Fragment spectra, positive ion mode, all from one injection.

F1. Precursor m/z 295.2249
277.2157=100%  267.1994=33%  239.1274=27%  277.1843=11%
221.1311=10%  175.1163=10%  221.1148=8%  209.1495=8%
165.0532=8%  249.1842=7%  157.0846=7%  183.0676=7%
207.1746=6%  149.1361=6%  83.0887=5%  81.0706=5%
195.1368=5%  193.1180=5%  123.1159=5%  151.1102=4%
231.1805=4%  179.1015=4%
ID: Tentative composition C18H31O3+. Class: Fatty Acyls. Observed at 19.2 min.
Assigned peaks: 81.0706: C6H9+ | 123.1159: C9H15+ | 195.1368: C12H19O2+ | 207.1746: C14H23O+ | 249.1842: C16H25O2+ | 277.2157: C18H29O2+

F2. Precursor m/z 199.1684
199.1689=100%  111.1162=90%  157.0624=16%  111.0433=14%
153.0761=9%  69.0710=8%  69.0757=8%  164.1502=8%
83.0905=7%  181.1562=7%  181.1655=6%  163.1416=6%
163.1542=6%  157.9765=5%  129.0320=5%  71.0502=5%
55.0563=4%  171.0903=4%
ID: Composition C12H23O2+; not identified further. A better scan would help confirm this. Observed at 19.3 min.
Assigned peaks: 69.0710: C5H9+ | 71.0502: C4H7O+ | 111.1162: C8H15+ | 199.1689: precursor

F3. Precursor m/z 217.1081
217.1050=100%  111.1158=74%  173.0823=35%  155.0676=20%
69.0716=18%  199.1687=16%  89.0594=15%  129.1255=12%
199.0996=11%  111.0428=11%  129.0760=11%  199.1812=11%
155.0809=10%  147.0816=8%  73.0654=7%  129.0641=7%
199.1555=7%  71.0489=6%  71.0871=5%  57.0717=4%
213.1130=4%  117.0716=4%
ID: Candidate ion formulas, none certain: C10H17O5+ 0.68. The first would be C10H16O5 as [M+H]+. If C10H17O5+: assigned ions: 173.0823 C8H13O4+, 117.0716 C9H9+, 111.1158 C8H15+, 89.0594 C4H9O2+, 73.0654 C4H9O+, 71.0871 C5H11+, 71.0489 C4H7O+, 69.0716 C5H9+, 57.0717 C4H9+. Mass differences fit H2O to 199.0996. Observed at 19.3 min.

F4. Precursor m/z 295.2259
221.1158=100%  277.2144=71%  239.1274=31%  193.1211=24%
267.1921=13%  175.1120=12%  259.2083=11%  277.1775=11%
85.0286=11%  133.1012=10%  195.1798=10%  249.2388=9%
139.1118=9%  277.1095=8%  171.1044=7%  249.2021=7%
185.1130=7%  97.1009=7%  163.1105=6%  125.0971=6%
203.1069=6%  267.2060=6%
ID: Mass differences fit H2O to 277.2144. Fragments with one fitting formula: 97.1009 C7H13+. Observed at 19.3 min.

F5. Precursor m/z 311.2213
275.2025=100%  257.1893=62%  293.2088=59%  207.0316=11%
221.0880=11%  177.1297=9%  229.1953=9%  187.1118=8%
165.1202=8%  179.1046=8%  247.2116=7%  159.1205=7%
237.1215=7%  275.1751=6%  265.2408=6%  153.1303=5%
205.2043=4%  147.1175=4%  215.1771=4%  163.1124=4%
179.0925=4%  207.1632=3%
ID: C18H31O4+; most likely C18H30O4 as [M+H]+. No structure assigned. Observed at 19.3 min.
Assigned peaks: 147.1175: C11H15+ | 177.1297: C12H17O+ | 229.1953: C17H25+ | 257.1893: C18H25O+ | 275.2025: C18H27O2+

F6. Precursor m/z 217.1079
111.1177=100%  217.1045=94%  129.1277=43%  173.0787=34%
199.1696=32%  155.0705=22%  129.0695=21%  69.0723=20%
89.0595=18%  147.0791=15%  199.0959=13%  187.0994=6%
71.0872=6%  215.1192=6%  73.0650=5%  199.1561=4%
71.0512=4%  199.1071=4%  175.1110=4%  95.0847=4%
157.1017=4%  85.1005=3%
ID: Fragments with one fitting formula: 111.1177 C8H15+, 89.0595 C4H9O2+, 71.0872 C5H11+. Often a marker: 89.0595 (polyethylene glycol unit); isomers are possible. Observed at 19.3 min.

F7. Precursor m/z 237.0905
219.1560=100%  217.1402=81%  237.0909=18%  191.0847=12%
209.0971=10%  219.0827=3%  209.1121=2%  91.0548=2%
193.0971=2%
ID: Mass differences fit CO to 209.0971, CH2O2 to 191.0847. Observed at 19.3 min.

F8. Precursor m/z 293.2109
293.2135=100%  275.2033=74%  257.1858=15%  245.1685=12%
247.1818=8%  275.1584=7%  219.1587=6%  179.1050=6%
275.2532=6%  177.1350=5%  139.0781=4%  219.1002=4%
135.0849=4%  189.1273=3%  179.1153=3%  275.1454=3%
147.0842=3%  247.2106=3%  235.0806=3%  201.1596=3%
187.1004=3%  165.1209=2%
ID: C18H29O3+; most likely C18H28O3 as [M+H]+. No structure assigned. Observed at 19.3 min.
Assigned peaks: 189.1273: C13H17O+ | 275.2033: C18H27O2+ | 293.2135: precursor

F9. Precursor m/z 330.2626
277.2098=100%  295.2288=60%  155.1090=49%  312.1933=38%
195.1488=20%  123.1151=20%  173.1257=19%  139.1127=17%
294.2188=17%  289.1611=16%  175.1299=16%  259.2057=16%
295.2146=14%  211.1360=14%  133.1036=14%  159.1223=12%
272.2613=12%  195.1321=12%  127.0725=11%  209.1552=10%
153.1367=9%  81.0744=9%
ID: Tentative composition C18H36NO4+. Some main peaks are unassigned, so the spectrum may be mixed. Observed at 19.3 min.

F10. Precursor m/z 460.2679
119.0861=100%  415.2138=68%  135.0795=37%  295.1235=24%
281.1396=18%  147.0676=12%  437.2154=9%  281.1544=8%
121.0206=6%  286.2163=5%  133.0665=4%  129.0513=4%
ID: Tentative composition C26H38NO6+. Observed at 19.4 min.
Assigned peaks: 119.0861: C9H11+ | 135.0795: C9H11O+ | 281.1396: C15H21O5+ | 281.1544: C19H21O2+ | 286.2163: C19H28NO+ | 415.2138: C24H31O6+

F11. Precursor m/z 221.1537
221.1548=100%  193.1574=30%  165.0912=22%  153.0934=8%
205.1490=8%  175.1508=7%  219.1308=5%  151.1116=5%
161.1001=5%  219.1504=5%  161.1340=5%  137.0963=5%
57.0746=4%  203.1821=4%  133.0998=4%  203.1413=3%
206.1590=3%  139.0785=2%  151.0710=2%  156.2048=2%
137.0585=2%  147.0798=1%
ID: Composition C14H21O2+; not identified further. A better scan would help confirm this. Observed at 19.4 min.

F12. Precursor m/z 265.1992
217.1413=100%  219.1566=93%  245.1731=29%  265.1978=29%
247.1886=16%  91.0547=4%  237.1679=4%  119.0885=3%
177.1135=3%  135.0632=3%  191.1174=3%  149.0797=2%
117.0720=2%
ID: Mass differences fit H2O to 247.1886, C2H6O to 219.1566. Observed at 19.4 min.

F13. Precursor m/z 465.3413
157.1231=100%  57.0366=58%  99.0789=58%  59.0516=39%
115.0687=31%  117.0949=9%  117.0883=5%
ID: Tentative composition C24H49O8+. This ion alone may not settle the call. Observed at 19.4 min.

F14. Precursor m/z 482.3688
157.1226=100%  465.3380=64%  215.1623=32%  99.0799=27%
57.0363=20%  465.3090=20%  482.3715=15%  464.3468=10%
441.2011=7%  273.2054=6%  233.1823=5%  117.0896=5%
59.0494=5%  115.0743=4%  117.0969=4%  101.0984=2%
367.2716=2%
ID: Composition C24H52NO8+; not identified further. A better scan would help confirm this. Observed at 19.4 min.

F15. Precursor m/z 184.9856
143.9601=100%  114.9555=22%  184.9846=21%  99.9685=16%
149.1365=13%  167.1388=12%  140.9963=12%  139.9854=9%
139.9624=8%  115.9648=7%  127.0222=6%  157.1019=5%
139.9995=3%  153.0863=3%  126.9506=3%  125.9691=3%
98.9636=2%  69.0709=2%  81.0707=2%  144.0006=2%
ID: Reads as inorganic or metal-containing ion. Observed at 19.4 min.

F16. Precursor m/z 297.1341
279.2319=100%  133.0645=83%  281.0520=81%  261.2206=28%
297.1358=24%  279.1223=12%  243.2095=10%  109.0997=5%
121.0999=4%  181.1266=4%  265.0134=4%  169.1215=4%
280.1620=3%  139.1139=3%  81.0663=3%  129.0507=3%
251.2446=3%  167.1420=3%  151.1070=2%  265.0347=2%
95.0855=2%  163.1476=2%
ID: Reads as siloxane background ion. A better scan would help confirm this. Observed at 19.4 min.

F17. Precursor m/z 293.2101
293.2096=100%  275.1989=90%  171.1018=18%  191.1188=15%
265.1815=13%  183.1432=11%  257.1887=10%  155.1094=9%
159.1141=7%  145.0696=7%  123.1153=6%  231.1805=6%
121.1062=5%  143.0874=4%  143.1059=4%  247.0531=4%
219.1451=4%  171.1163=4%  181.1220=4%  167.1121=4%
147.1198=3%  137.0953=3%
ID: C18H29O3+; most likely C18H28O3 as [M+H]+. No structure assigned. Observed at 19.5 min.
Assigned peaks: 143.0874: C11H11+ | 143.1059: C8H15O2+ | 171.1018: C9H15O3+ | 181.1220: C11H17O2+ | 257.1887: C18H25O+ | 265.1815: C16H25O3+ | 275.1989: C18H27O2+ | 293.2096: precursor

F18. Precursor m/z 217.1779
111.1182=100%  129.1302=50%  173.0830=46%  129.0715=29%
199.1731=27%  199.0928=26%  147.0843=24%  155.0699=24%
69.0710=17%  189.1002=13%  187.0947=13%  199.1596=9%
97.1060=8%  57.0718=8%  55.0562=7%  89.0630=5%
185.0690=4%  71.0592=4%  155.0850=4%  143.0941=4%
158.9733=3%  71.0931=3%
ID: Tentative composition C12H25O3+. This ion alone may not settle the call. Observed at 19.5 min.

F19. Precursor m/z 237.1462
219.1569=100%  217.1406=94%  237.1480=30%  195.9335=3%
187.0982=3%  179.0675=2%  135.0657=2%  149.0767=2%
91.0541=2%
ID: Composition C12H22NaO3+; not identified further. This ion alone may not settle the call. Some main peaks are unassigned, so the spectrum may be mixed. Observed at 19.6 min.

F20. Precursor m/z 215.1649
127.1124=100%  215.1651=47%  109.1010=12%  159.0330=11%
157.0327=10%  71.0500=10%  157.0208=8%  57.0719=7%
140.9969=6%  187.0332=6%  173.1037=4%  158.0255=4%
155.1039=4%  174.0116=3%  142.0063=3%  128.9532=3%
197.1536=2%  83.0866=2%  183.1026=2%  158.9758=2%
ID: C12H23O3+; most likely C12H22O3 as [M+H]+. No structure assigned. A better scan would help confirm this. Observed at 19.6 min.
Assigned peaks: 71.0500: C4H7O+ | 109.1010: C8H13+ | 127.1124: C8H15O+ | 215.1651: precursor

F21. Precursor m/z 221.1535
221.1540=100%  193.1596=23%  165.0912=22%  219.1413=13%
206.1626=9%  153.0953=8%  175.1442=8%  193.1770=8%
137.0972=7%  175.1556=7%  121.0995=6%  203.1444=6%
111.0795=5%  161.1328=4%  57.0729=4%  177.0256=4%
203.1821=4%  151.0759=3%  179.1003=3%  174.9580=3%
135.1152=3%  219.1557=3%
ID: Composition C14H21O2+; not identified further. A better scan would help confirm this. Observed at 19.6 min.

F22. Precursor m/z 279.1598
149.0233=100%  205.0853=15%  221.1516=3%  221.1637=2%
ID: C16H23O4+; most likely C16H22O4 as [M+H]+. No structure assigned. Class: Benzene and substituted derivatives. Observed at 19.6 min.
Chance of each structure for C16H22O4 [M+H]+: 30% Dibutyl phthalate, CCCCOC(=O)c1ccccc1C(=O)OCCCC | 17% MEHP, CCCCC(CC)COC(=O)c1ccccc1C(=O)O | 13% Diisobutyl phthalate, CC(C)COC(=O)c1ccccc1C(=O)OCC(C)C | 6% Octyl hydrogen phthalate, CCCCCCCCOC(=O)c1ccccc1C(=O)O | 34% other
Assigned peaks: 149.0233: C8H5O3+ | 205.0853: C12H13O3+

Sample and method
Acquired on: TripleTOF 5600
Preparation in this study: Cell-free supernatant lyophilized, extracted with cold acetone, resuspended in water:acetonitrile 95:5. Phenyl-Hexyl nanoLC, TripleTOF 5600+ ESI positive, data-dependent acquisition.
Sample: run type: pooled QC; method: TripleTOF 5600+ positive, Phenyl-Hexyl nanoLC
Title: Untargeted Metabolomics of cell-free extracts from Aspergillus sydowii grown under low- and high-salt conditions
